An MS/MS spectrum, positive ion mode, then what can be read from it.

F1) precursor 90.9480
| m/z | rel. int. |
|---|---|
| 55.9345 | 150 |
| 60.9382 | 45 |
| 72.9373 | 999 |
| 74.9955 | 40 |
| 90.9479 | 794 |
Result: Reads as inorganic or metal-containing ion. This scan alone may not settle the call. Confidence 0.78. tR 1.0 min.

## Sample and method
Organism: Mus musculus
Instrument: Orbitrap ID-X
Preparation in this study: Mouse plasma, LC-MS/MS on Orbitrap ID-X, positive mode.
Sample metadata: method: positive mode, Orbitrap ID-X; treatment: untreated control; material: plasma
Project: Snake Metabolomics bothrops Daboia
Tags: Snake Metabolomics
Repository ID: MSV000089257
